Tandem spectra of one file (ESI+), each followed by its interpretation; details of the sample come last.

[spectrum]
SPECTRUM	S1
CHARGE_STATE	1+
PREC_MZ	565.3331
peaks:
56.0499 <2.6> "C3H6N+";
70.0655 <26.9> "C4H8N+";
72.0811 <22.7> "C4H10N+";
74.0604 <2.5> "C3H8NO+";
84.0446 <6.0> "C4H6NO+";
84.0810 <6.4> "C5H10N+";
86.0966 <41.0> "C5H12N+";
87.1000 <2.4>;
102.0550 <4.7> "C4H8NO2+";
104.0529 <3.4>;
110.0715 <9.8> "C5H8N3+";
120.0810 <14.5> "C8H10N+";
123.0531 <3.0> "C4H8N2NaO+";
129.1024 <7.4>;
136.0760 <3.8> "C8H10NO+";
143.1179 <2.4> "C7H15N2O+";
155.0822 <3.2> "C7H11N2O2+";
159.0918 <2.9> "C10H11N2+";
173.1286 <2.8> "C8H17N2O2+";
201.1225 <3.2>;
215.1398 <2.3> "C10H19N2O3+";
229.1187 <2.7> "C10H17N2O4+";
236.1373 <2.9> "C10H19N3NaO2+";
324.1889 <5.4>;
349.2229 <5.5>;
448.2895 <5.1> "C21H39N5NaO4+";
547.3248 <3.2> "C25H44N6NaO6+";
565.3330 <100.0> "precursor"
Result: Tentative composition C25H46N6NaO7+. This ion alone may not settle the call. RT = 3.0 min

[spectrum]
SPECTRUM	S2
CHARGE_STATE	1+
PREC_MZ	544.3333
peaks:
56.0501 <3.4>;
70.0655 <27.9> "C4H8N+";
72.0812 <25.0> "C4H10N+";
84.0446 <8.3> "C4H6NO+";
84.0810 <9.3> "C5H10N+";
86.0966 <100.0> "C5H12N+";
87.0555 <3.9>;
87.0999 <4.6>;
88.0394 <3.7>;
102.0551 <8.3> "C4H8NO2+";
104.0530 <3.7>;
110.0714 <6.6> "C5H8N3+";
120.0810 <6.6> "C8H10N+";
129.1023 <12.2>;
157.1339 <20.6> "C8H17N2O+";
159.0920 <3.6>;
169.0975 <6.3> "C8H13N2O2+";
171.1128 <3.5>;
183.1132 <5.6> "C9H15N2O2+";
185.1287 <14.9> "C9H17N2O2+";
197.1289 <4.0>;
199.1804 <4.8> "C11H23N2O+";
201.1241 <5.2> "C9H17N2O3+";
215.1395 <13.4> "C10H19N2O3+";
229.1188 <9.4> "C10H17N2O4+";
242.1504 <3.4>;
243.1337 <16.2> "C11H19N2O4+";
298.2119 <4.2> "C15H28N3O3+"
Result: Tentative composition C25H46N5O8+. RT = 3.1 min

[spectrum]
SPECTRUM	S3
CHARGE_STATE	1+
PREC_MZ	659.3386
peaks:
70.0655 <100.0> "C4H8N+";
72.0812 <33.1> "C4H10N+";
84.0446 <10.7> "C4H6NO+";
84.0811 <9.3> "C5H10N+";
86.0966 <69.5> "C5H12N+";
102.0549 <9.1> "C4H8NO2+";
110.0713 <12.3> "C5H8N3+";
116.0706 <9.4> "C5H10NO2+";
120.0808 <16.2> "C8H10N+";
129.1023 <11.1>;
136.0759 <7.4> "C8H10NO+";
141.1023 <24.3> "C7H13N2O+";
143.1180 <13.0> "C7H15N2O+";
159.0923 <6.7> "C10H11N2+";
169.0974 <73.1> "C8H13N2O2+";
169.1338 <7.1> "C9H17N2O+";
171.1130 <9.5> "C8H15N2O2+";
183.1492 <12.1> "C10H19N2O+";
197.1289 <8.1> "C10H17N2O2+";
201.1230 <6.7> "C9H17N2O3+";
215.1394 <10.6> "C10H19N2O3+";
229.1190 <7.5>;
240.1715 <10.9> "C12H22N3O2+";
249.1231 <16.2> "C13H17N2O3+";
268.1657 <27.7> "C13H22N3O3+";
277.1182 <8.8> "C14H17N2O4+";
356.1612 <9.4> "C19H22N3O4+";
427.1991 <8.8> "C22H27N4O5+"
Result: Ion C32H47N6O9+, likely [M+H]+ of C32H46N6O9; structure open. This scan alone may not settle the call. RT = 3.1 min

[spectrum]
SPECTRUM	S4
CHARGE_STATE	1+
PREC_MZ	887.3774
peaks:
70.0655 <23.7> "C4H8N+";
72.0812 <8.4> "C4H10N+";
86.0966 <44.8> "C5H12N+";
101.0713 <3.1>;
120.0810 <100.0> "C8H10N+";
201.1233 <8.6> "C9H17N2O3+";
203.0668 <6.3> "C7H11N2O5+";
207.1133 <26.1> "C11H15N2O2+";
217.0984 <15.2> "C12H13N2O2+";
235.1078 <23.3> "C12H15N2O3+";
263.1025 <21.1> "C13H15N2O4+";
320.1245 <10.4>;
332.1241 <14.3> "C16H18N3O5+";
350.1358 <6.2>;
407.1553 <3.5>
Result: Tentative composition C40H55N8O15+. RT = 3.1 min

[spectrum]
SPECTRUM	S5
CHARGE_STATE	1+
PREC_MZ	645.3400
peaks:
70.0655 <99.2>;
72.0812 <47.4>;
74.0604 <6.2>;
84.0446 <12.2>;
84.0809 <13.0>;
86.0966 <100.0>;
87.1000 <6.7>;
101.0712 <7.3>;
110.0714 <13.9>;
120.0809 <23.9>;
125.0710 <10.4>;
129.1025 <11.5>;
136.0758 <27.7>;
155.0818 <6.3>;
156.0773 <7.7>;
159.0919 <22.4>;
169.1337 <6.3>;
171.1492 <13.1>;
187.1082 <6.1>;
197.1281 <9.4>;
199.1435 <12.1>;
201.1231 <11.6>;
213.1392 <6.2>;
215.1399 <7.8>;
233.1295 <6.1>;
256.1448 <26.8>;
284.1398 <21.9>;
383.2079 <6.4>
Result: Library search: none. Formula: undetermined. Low-mass fragments fit 169.1337 C9H17N2O+, 159.0919 C10H11N2+, 155.0818 C7H11N2O2+, 136.0758 C8H10NO+, 125.0710 C6H9N2O+, 120.0809 C8H10N+, 110.0714 C5H8N3+, 101.0712 C4H9N2O+, 86.0966 C5H12N+, 84.0809 C5H10N+, 84.0446 C4H6NO+, 74.0604 C3H8NO+, 72.0812 C4H10N+, 70.0655 C4H8N+. Possible markers: 159.0919 (tryptophan immonium), 136.0758 (tyrosine immonium), 120.0809 (phenylalanine immonium). RT = 3.3 min

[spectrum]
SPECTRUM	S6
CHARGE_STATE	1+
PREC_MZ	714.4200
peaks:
56.0500 <4.1> "C3H6N+";
70.0655 <100.0> "C4H8N+";
72.0812 <38.1> "C4H10N+";
84.0447 <9.1> "C4H6NO+";
84.0809 <23.4> "C5H10N+";
86.0966 <91.8> "C5H12N+";
101.0714 <3.9>;
102.0548 <5.1> "C4H8NO2+";
104.0527 <3.7>;
110.0714 <6.4> "C5H8N3+";
120.0809 <35.3> "C8H10N+";
129.1022 <17.2>;
136.0758 <9.7> "C8H10NO+";
143.1176 <6.6> "C7H15N2O+";
157.0975 <3.8>;
159.0916 <7.7> "C10H11N2+";
167.0818 <15.4> "C8H11N2O2+";
171.1130 <9.6> "C8H15N2O2+";
185.0924 <21.3> "C8H13N2O3+";
197.1289 <6.9> "C10H17N2O2+";
199.1810 <7.0> "C11H23N2O+";
201.1245 <3.7>;
215.1396 <29.1> "C10H19N2O3+";
227.1759 <7.7> "C12H23N2O2+";
233.1653 <6.6> "C14H21N2O+";
270.1824 <4.1> "C13H24N3O3+";
280.1659 <12.6> "C14H22N3O3+";
298.1768 <9.7>
Result: Tentative composition C36H56N7O8+. This ion alone may not settle the call. RT = 3.7 min

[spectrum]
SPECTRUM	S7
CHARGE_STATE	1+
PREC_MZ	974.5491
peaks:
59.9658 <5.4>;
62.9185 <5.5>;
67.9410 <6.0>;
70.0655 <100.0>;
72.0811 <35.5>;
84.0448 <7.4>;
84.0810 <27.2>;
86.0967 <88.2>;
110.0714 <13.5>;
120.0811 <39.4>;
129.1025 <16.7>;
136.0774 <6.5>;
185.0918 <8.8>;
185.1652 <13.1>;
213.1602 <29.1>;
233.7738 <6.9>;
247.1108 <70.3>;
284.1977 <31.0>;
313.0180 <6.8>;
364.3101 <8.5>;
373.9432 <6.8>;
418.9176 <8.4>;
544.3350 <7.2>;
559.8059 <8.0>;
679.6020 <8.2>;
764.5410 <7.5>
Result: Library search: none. Formula: undetermined. Low-mass fragments fit 120.0811 C8H10N+, 110.0714 C5H8N3+, 86.0967 C5H12N+, 84.0810 C5H10N+, 84.0448 C4H6NO+, 72.0811 C4H10N+, 70.0655 C4H8N+. Possible markers: 120.0811 (phenylalanine immonium), 86.0967 (leucine or isoleucine immonium), 84.0810 (lysine or pipecolate immonium). RT = 3.8 min

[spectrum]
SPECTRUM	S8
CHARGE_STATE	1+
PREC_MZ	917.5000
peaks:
70.0655 <100.0> "C4H8N+";
72.0812 <31.5> "C4H10N+";
74.0606 <8.3> "C3H8NO+";
80.9200 <4.1>;
84.0446 <12.1> "C4H6NO+";
84.0811 <30.9> "C5H10N+";
86.0966 <82.3> "C5H12N+";
101.0714 <5.6> "C4H9N2O+";
110.0715 <11.5> "C5H8N3+";
120.0810 <27.1> "C8H10N+";
129.1022 <22.1>;
136.0760 <5.9> "C8H10NO+";
159.0925 <10.4> "C10H11N2+";
187.1454 <7.3> "C9H19N2O2+";
187.9192 <5.5>;
197.1280 <5.5> "C10H17N2O2+";
199.1080 <6.3> "C9H15N2O3+";
203.1028 <5.6> "C8H15N2O4+";
256.9808 <5.4>;
296.2899 <5.1>;
305.8477 <5.2>;
344.1662 <5.9>;
412.3120 <5.7>;
416.9899 <6.1>;
428.1767 <5.2>;
499.2516 <5.1>;
521.2243 <10.5>;
524.5412 <6.8>
Result: Tentative composition C44H69N8O13+. This scan alone may not settle the call. RT = 3.8 min

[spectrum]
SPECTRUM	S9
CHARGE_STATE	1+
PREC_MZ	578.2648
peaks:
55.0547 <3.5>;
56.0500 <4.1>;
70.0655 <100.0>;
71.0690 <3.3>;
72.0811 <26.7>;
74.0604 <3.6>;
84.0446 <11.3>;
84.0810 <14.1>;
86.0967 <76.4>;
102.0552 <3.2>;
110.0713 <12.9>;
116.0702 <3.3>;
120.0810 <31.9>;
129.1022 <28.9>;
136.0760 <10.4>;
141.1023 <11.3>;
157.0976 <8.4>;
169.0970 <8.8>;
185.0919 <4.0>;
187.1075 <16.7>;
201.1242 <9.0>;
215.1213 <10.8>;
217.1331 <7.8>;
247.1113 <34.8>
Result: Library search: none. Candidate ion formulas, none certain: C27H40N5O7S+ 0.09. Low-mass fragments fit 157.0976 C7H13N2O2+, 141.1023 C7H13N2O+, 136.0760 C8H10NO+, 120.0810 C8H10N+, 110.0713 C5H8N3+, 86.0967 C5H12N+, 84.0810 C5H10N+, 84.0446 C4H6NO+, 72.0811 C4H10N+, 70.0655 C4H8N+. Possible markers: 120.0810 (phenylalanine immonium), 86.0967 (leucine or isoleucine immonium), 70.0655 (proline immonium). RT = 3.9 min

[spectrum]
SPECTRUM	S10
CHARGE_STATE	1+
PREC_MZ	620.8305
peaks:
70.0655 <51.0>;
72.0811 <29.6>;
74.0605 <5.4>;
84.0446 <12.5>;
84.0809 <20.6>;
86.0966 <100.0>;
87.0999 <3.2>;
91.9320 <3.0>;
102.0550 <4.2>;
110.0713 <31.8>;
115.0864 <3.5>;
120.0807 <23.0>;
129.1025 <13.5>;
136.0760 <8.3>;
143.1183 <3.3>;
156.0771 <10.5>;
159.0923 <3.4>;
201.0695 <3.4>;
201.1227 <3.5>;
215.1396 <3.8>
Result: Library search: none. Formula: undetermined. Low-mass fragments fit 156.0771 C6H10N3O2+, 136.0760 C8H10NO+, 120.0807 C8H10N+, 110.0713 C5H8N3+, 86.0966 C5H12N+, 84.0809 C5H10N+, 84.0446 C4H6NO+, 74.0605 C3H8NO+, 72.0811 C4H10N+, 70.0655 C4H8N+. Possible markers: 120.0807 (phenylalanine immonium), 110.0713 (histidine immonium), 86.0966 (leucine or isoleucine immonium). RT = 4.0 min

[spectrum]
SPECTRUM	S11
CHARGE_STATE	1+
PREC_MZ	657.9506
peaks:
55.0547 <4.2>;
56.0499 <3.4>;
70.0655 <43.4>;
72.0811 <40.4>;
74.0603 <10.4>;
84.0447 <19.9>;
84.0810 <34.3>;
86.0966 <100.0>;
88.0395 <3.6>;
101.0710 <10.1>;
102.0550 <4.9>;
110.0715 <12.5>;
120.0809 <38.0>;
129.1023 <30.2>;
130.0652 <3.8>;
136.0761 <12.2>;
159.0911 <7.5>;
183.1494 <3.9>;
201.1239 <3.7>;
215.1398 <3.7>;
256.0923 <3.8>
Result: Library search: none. Formula: undetermined. Low-mass fragments fit 136.0761 C8H10NO+, 120.0809 C8H10N+, 110.0715 C5H8N3+, 101.0710 C4H9N2O+, 86.0966 C5H12N+, 84.0810 C5H10N+, 84.0447 C4H6NO+, 74.0603 C3H8NO+, 72.0811 C4H10N+, 70.0655 C4H8N+. Possible markers: 120.0809 (phenylalanine immonium), 86.0966 (leucine or isoleucine immonium), 84.0810 (lysine or pipecolate immonium). RT = 4.0 min

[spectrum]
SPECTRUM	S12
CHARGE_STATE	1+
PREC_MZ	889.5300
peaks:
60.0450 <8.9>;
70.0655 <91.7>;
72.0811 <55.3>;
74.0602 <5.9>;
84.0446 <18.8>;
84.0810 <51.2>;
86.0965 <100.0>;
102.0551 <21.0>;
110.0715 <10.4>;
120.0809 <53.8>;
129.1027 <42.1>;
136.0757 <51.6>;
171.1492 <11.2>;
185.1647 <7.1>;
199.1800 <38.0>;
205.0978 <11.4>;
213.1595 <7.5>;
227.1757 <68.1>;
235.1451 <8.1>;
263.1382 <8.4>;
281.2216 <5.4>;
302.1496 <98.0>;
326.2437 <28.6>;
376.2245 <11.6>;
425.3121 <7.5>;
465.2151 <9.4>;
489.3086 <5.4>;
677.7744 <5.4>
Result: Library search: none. Formula: undetermined. Low-mass fragments fit 136.0757 C8H10NO+, 120.0809 C8H10N+, 110.0715 C5H8N3+, 102.0551 C4H8NO2+, 86.0965 C5H12N+, 84.0810 C5H10N+, 84.0446 C4H6NO+, 74.0602 C3H8NO+, 72.0811 C4H10N+, 70.0655 C4H8N+, 60.0450 C2H6NO+. Possible markers: 136.0757 (tyrosine immonium), 120.0809 (phenylalanine immonium), 86.0965 (leucine or isoleucine immonium). RT = 4.1 min

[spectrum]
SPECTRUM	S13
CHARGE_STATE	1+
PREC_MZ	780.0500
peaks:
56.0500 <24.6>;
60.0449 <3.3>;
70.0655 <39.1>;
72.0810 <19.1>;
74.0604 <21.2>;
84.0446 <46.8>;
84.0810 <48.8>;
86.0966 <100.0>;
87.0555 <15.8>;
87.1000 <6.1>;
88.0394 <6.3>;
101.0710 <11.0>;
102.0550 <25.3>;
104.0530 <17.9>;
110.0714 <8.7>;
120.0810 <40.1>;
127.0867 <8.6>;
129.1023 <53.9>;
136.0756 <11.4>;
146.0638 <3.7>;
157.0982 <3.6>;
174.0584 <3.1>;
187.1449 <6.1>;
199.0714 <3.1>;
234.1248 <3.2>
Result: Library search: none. Formula: undetermined. Low-mass fragments fit 127.0867 C6H11N2O+, 120.0810 C8H10N+, 110.0714 C5H8N3+, 102.0550 C4H8NO2+, 101.0710 C4H9N2O+, 88.0394 C3H6NO2+, 87.0555 C3H7N2O+, 86.0966 C5H12N+, 84.0810 C5H10N+, 84.0446 C4H6NO+, 74.0604 C3H8NO+, 72.0810 C4H10N+, 70.0655 C4H8N+, 56.0500 C3H6N+. Possible markers: 120.0810 (phenylalanine immonium), 86.0966 (leucine or isoleucine immonium), 84.0810 (lysine or pipecolate immonium). RT = 4.2 min

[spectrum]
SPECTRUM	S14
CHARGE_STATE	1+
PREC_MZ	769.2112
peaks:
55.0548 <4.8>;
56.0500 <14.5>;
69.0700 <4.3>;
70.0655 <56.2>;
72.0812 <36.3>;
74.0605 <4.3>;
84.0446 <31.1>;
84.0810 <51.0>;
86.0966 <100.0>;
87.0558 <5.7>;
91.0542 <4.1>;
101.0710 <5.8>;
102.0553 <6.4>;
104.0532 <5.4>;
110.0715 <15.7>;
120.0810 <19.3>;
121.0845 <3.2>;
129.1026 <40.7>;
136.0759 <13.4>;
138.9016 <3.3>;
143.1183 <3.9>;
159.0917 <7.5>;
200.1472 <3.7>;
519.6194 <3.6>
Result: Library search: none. Formula: undetermined. Low-mass fragments fit 159.0917 C10H11N2+, 136.0759 C8H10NO+, 120.0810 C8H10N+, 110.0715 C5H8N3+, 102.0553 C4H8NO2+, 101.0710 C4H9N2O+, 87.0558 C3H7N2O+, 86.0966 C5H12N+, 84.0810 C5H10N+, 84.0446 C4H6NO+, 72.0812 C4H10N+, 70.0655 C4H8N+, 56.0500 C3H6N+. Possible markers: 120.0810 (phenylalanine immonium), 110.0715 (histidine immonium), 86.0966 (leucine or isoleucine immonium). RT = 4.3 min

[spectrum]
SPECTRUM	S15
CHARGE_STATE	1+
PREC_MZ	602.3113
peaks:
55.0549 <6.0> "C4H7+";
70.0656 <18.4> "C4H8N+";
72.0812 <15.0> "C4H10N+";
76.0219 <68.5> "C2H6NS+";
84.0810 <15.6> "C5H10N+";
86.0966 <33.0> "C5H12N+";
97.1015 <36.5> "C7H13+";
107.0859 <15.6> "C8H11+";
116.0166 <7.0> "C4H6NOS+";
120.0808 <8.8> "C8H10N+";
125.0962 <50.6> "C8H13O+";
129.1021 <7.2>;
130.0503 <5.8> "C5H8NO3+";
142.0320 <8.1> "C6H8NOS+";
144.0120 <13.5> "C5H6NO2S+";
162.0222 <69.5> "C5H8NO3S+";
170.0277 <5.8> "C7H8NO2S+";
179.0487 <100.0>;
189.1126 <49.7> "C9H17O4+";
228.1063 <6.8> "C11H18NO2S+";
233.0602 <25.2>;
274.1111 <6.1> "C12H20NO4S+";
277.2166 <40.1> "C18H29O2+";
295.2267 <20.2> "C18H31O3+";
308.0913 <19.2>;
370.2417 <8.0> "C20H36NO3S+";
455.2557 <8.1> "C26H35N2O5+";
473.2643 <9.1> "C26H37N2O6+"
Result: Ion C28H48N3O9S+, likely [M+H]+ of C28H47N3O9S; structure open. RT = 4.4 min.
Chance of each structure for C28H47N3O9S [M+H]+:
  CCCCCC(=O)CC(C=CCCCCCCCC(=O)O)SCC(NC(=O)CCC(N)C(=O)O)C(=O)NCC(=O)O (in silico) (6%)
  CCCCCC=CC(CC(=O)CCCCCCCC(=O)O)SCC(NC(=O)CCC(N)C(=O)O)C(=O)NCC(=O)O (in silico) (6%)
  not listed (88%)

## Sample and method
Organism: Mus musculus
Mass spectrometer: Q Exactive
This injection: method: reverse phase C18, positive ESI, Q Exactive; material: duodenum; extract: methanol-water (1:1)
Title: ABX 3D Mouse Plates 1-16
